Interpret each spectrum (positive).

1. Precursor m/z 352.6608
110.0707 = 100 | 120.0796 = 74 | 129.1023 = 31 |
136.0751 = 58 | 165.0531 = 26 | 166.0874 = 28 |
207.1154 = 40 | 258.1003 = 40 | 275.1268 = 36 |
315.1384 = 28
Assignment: By mass alone: 136.0751 C8H10NO+, 129.1023 C6H13N2O+, 110.0707 C5H8N3+. Possible markers: 136.0751 (tyrosine immonium), 110.0707 (histidine immonium). tR 3.0 min.

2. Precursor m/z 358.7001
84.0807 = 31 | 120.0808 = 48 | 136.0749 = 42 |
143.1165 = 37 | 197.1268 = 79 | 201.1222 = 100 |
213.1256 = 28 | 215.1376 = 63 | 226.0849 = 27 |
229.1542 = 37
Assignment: By mass alone: 136.0749 C8H10NO+, 120.0808 C8H10N+, 84.0807 C5H10N+. Possible markers: 136.0749 (tyrosine immonium), 120.0808 (phenylalanine immonium), 84.0807 (lysine or pipecolate immonium). tR 3.0 min.

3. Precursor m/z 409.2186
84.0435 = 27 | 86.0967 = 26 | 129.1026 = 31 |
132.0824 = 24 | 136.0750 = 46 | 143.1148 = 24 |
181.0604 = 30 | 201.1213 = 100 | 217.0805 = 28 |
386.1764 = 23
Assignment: By mass alone: 136.0750 C8H10NO+, 86.0967 C5H12N+. Possible markers: 136.0750 (tyrosine immonium), 86.0967 (leucine or isoleucine immonium). tR 3.0 min.

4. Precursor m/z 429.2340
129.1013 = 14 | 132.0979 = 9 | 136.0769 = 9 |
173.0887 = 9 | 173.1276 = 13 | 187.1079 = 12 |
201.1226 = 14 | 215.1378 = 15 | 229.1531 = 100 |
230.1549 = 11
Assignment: By mass alone: 173.1276 C8H17N2O2+. tR 3.0 min.

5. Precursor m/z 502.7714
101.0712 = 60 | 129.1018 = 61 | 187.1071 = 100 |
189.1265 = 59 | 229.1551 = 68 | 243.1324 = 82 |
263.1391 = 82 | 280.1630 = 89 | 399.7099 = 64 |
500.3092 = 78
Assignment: By mass alone: 129.1018 C6H13N2O+. tR 3.0 min.

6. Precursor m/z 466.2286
86.0965 = 60 C5H12N+ | 110.0706 = 31 C5H8N3+ | 120.0807 = 100 C8H10N+ |
129.1033 = 63 | 136.0730 = 45 | 157.0598 = 28 C6H9N2O3+ |
166.0838 = 28 | 174.0862 = 37 C6H12N3O3+ | 207.1126 = 40 C11H15N2O2+ |
215.1399 = 37
Assignment: Likely formula C21H31N5O7 ([M+H]+, ion C21H32N5O7+). This scan alone may not settle the call. (p = 0.73). tR 3.1 min.
Possible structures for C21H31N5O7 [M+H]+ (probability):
- CC(C)C(NC(=O)C(Cc1ccccc1)NC(=O)C(CO)NC(=O)C(N)CC(N)=O)C(=O)O (in silico), p=0.11
- none of these, p=0.89

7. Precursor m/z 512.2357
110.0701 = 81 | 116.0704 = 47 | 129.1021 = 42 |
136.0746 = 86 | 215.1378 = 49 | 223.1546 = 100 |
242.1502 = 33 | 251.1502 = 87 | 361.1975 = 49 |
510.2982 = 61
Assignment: By mass alone: 129.1021 C6H13N2O+, 116.0704 C5H10NO2+. tR 3.1 min.

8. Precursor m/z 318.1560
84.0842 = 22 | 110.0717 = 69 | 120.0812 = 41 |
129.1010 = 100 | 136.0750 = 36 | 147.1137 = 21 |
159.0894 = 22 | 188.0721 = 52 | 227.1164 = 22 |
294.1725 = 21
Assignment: By mass alone: 136.0750 C8H10NO+. Possible markers: 136.0750 (tyrosine immonium). tR 3.1 min.

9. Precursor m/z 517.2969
102.0549 = 25 C4H8NO2+ | 110.0710 = 46 C5H8N3+ | 113.0700 = 34 C5H9N2O+ |
115.0865 = 30 C5H11N2O+ | 129.1021 = 33 C6H13N2O+ | 136.0743 = 46 C8H10NO+ |
141.0655 = 33 C6H9N2O2+ | 186.0838 = 29 | 201.1236 = 48 C9H17N2O3+ |
229.1532 = 100 C11H21N2O3+
Assignment: Likely formula C22H40N6O8 ([M+H]+, ion C22H41N6O8+). This scan alone may not settle the call. (p = 0.81). tR 3.1 min.

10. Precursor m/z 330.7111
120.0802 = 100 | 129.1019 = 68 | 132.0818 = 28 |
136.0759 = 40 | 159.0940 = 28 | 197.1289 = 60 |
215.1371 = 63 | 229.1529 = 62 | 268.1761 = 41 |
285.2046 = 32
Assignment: By mass alone: 129.1019 C6H13N2O+, 120.0802 C8H10N+. Possible markers: 120.0802 (phenylalanine immonium). tR 3.1 min.

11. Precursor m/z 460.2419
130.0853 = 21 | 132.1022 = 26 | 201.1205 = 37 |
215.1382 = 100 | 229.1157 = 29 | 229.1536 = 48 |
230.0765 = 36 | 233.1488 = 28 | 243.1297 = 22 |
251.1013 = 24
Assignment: By mass alone: 130.0853 C6H12NO2+. tR 3.1 min.

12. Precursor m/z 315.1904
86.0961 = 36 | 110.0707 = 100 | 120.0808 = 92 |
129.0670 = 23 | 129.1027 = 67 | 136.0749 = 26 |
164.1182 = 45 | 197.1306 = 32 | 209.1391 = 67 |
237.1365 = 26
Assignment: Ion formula probably C15H27N2O5+. This scan alone may not settle the call. tR 3.1 min.

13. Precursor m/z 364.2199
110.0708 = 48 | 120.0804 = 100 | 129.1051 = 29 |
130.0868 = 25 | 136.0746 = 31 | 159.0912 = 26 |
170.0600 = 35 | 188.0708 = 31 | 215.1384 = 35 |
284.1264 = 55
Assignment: By mass alone: 159.0912 C10H11N2+, 120.0804 C8H10N+, 110.0708 C5H8N3+. Possible markers: 159.0912 (tryptophan immonium), 120.0804 (phenylalanine immonium), 110.0708 (histidine immonium). tR 3.1 min.

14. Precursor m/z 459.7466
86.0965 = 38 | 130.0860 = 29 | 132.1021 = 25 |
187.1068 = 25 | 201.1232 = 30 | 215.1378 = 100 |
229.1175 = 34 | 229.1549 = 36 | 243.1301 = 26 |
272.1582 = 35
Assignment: By mass alone: 130.0860 C6H12NO2+, 86.0965 C5H12N+. Possible markers: 86.0965 (leucine or isoleucine immonium). tR 3.1 min.

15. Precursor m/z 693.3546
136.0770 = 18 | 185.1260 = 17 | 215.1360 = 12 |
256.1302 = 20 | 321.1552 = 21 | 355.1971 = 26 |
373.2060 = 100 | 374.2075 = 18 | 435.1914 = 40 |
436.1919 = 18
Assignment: Not annotated. tR 3.1 min.

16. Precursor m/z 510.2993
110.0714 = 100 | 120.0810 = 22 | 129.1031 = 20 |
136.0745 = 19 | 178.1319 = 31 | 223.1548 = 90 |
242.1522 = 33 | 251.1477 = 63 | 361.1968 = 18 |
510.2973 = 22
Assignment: By mass alone: 110.0714 C5H8N3+. Possible markers: 110.0714 (histidine immonium). tR 3.1 min.

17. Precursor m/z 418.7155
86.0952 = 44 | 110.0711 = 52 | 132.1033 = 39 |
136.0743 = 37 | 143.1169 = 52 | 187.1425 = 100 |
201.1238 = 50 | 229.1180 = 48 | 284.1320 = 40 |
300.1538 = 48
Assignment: By mass alone: 110.0711 C5H8N3+. Possible markers: 110.0711 (histidine immonium). tR 3.1 min.

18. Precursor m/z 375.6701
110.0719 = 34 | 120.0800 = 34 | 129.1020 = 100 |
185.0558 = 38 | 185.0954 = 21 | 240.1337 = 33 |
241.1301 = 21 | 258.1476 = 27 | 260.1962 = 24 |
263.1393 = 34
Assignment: By mass alone: 129.1020 C6H13N2O+, 120.0800 C8H10N+. Possible markers: 120.0800 (phenylalanine immonium). tR 3.1 min.

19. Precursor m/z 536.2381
120.0808 = 24 C8H10N+ | 129.1026 = 36 C6H13N2O+ | 136.0761 = 23 C8H10NO+ |
145.0960 = 100 C6H13N2O2+ | 166.0850 = 21 C9H12NO2+ | 173.0918 = 84 C7H13N2O3+ |
219.0803 = 30 C16H11O+ | 233.1132 = 47 C9H17N2O5+ | 247.0737 = 43 |
318.1153 = 27 C11H18N4O7+•
Assignment: Ion formula probably C21H38N5O9S+. (p = 0.50). tR 3.1 min.

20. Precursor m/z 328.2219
91.0540 = 13 C7H7+ | 110.0706 = 32 C5H8N3+ | 120.0796 = 100 C8H10N+ |
129.1039 = 26 | 130.0851 = 13 C6H12NO2+ | 136.0754 = 39 C8H10NO+ |
157.1098 = 14 | 169.1307 = 11 | 201.1267 = 15 C14H17O+ |
229.1542 = 13 C11H21N2O3+
Assignment: [M+H]+ of C16H29N3O4; a weak lead is Ile-Pro-Val, CCC(C)C(N)C(=O)N1CCCC1C(=O)NC(C(=O)O)C(C)C or something close to it. This scan alone may not settle the call. (p = 0.52). tR 3.1 min.
Possible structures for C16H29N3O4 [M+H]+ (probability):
- Ile-Pro-Val, CCC(C)C(N)C(=O)N1CCCC1C(=O)NC(C(=O)O)C(C)C, p=0.25
- Leu-Pro-Val, CC(C)CC(N)C(=O)N1CCCC1C(=O)NC(C(=O)O)C(C)C, p=0.11
- none of these, p=0.64

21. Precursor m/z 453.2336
86.0957 = 14 C5H12N+ | 110.0709 = 45 C5H8N3+ | 129.1022 = 9 C6H13N2O+ |
136.0752 = 100 C8H10NO+ | 173.1277 = 45 C8H17N2O2+ | 181.1115 = 16 |
201.1203 = 10 | 209.1027 = 30 C9H13N4O2+ | 253.1194 = 11 |
304.1713 = 10
Assignment: [M+H]+ of C21H32N4O7; a weak lead is CC(C)CC(NC(=O)C(N)CO)C(=O)NC(Cc1ccc(O)cc1)C(=O)NC(C)C(=O)O or something close to it. Class: Polypeptides. (p = 0.52). tR 3.1 min.
Possible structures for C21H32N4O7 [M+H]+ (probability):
- CC(C)CC(NC(=O)C(N)CO)C(=O)NC(Cc1ccc(O)cc1)C(=O)NC(C)C(=O)O, p=0.16
- CCC(C)C(NC(=O)C(N)CO)C(=O)NC(Cc1ccc(O)cc1)C(=O)NC(C)C(=O)O (in silico), p=0.04
- none of these, p=0.80

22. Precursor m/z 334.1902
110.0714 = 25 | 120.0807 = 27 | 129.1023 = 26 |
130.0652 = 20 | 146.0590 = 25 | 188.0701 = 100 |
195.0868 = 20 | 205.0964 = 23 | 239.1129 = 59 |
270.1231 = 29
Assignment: By mass alone: 130.0652 C9H8N+, 129.1023 C6H13N2O+, 120.0807 C8H10N+, 110.0714 C5H8N3+. Possible markers: 130.0652 (indole methylene), 120.0807 (phenylalanine immonium), 110.0714 (histidine immonium). tR 3.1 min.

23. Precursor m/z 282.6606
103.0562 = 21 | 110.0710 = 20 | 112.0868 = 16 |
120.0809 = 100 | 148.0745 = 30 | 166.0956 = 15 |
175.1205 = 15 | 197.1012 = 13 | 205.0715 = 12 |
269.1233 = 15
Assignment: Unassigned. tR 3.1 min.

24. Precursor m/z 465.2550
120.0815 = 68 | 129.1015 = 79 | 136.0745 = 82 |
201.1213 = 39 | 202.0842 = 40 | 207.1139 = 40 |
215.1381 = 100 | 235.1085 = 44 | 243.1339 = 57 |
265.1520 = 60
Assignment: By mass alone: 129.1015 C6H13N2O+. tR 3.2 min.

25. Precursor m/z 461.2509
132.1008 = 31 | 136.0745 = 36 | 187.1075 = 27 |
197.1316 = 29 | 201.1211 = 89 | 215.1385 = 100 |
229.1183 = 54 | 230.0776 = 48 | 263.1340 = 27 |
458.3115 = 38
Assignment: Unassigned. tR 3.2 min.

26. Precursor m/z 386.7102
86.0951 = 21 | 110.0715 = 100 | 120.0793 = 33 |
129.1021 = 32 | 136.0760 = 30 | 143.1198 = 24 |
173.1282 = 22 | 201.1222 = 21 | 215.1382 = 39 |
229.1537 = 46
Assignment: By mass alone: 173.1282 C8H17N2O2+, 129.1021 C6H13N2O+. tR 3.2 min.

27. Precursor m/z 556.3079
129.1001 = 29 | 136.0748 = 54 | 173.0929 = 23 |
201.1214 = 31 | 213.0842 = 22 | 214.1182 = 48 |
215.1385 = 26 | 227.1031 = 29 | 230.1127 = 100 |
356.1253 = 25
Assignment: By mass alone: 136.0748 C8H10NO+. Possible markers: 136.0748 (tyrosine immonium). tR 3.2 min.

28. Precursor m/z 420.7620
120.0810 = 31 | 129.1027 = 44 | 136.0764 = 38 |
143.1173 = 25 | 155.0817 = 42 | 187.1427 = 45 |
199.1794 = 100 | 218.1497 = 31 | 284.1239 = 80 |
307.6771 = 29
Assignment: By mass alone: 143.1173 C7H15N2O+. tR 3.2 min.

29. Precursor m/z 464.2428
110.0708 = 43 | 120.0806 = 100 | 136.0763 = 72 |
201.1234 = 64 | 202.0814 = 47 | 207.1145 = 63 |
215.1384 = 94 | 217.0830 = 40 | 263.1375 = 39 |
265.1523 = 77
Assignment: By mass alone: 120.0806 C8H10N+, 110.0708 C5H8N3+. Possible markers: 120.0806 (phenylalanine immonium), 110.0708 (histidine immonium). tR 3.2 min.

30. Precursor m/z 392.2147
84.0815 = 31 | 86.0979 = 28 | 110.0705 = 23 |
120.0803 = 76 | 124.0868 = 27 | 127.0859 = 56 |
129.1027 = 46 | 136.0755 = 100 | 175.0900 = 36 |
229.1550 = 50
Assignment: By mass alone: 136.0755 C8H10NO+, 127.0859 C6H11N2O+, 124.0868 C6H10N3+, 120.0803 C8H10N+, 110.0705 C5H8N3+. Possible markers: 136.0755 (tyrosine immonium), 120.0803 (phenylalanine immonium), 110.0705 (histidine immonium). tR 3.2 min.

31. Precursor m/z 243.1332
82.0643 = 6 C5H8N+ | 84.0446 = 100 C4H6NO+ | 84.0796 = 12 C5H10N+ |
85.0504 = 10 | 85.0765 = 8 C4H9N2+ | 86.0504 = 9 |
86.0978 = 29 | 100.0223 = 8 | 103.0523 = 7 |
202.1100 = 8
Assignment: Likely formula C11H18N2O4 ([M+H]+, ion C11H19N2O4+). Class: Carboxylic acids and derivatives. (p = 0.74). tR 3.2 min.
Possible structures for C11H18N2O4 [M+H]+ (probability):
- Pyroglutamylleucine, CC(C)CC(NC(=O)C1CCC(=O)N1)C(=O)O, p=0.21
- CC=C(NC=O)C(=O)NC(CC(C)C)C(=O)O (in silico), p=0.03
- none of these, p=0.76

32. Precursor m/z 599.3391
129.1018 = 25 C6H13N2O+ | 155.0820 = 25 | 211.1447 = 21 |
229.1512 = 21 | 284.1214 = 100 | 369.2095 = 24 |
397.2101 = 48 | 486.2563 = 51 | 487.2579 = 18 |
599.3372 = 61 C27H47N6O9+ precursor
Assignment: Likely formula C27H46N6O9 ([M+H]+, ion C27H47N6O9+). (p = 0.78). tR 3.2 min.

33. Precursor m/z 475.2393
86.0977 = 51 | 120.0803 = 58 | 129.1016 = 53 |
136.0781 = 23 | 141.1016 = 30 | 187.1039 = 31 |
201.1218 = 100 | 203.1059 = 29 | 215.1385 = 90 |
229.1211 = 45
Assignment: By mass alone: 141.1016 C7H13N2O+, 129.1016 C6H13N2O+, 120.0803 C8H10N+. Possible markers: 120.0803 (phenylalanine immonium). tR 3.2 min.

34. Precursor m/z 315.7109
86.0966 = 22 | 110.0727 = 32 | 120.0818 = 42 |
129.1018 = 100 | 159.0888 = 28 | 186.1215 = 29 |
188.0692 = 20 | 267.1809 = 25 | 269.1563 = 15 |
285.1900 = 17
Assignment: By mass alone: 86.0966 C5H12N+. Possible markers: 86.0966 (leucine or isoleucine immonium). tR 3.2 min.

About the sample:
Sample origin: Homo sapiens
Mass spectrometer: maXis
Sample metadata: extract: ethyl acetate and methanol; method: Bruker maXis Impact II, C18 reversed-phase LC-MS/MS; material: sputum; clinical group: cystic fibrosis
Title: Longitudinal CF Sputum Samples
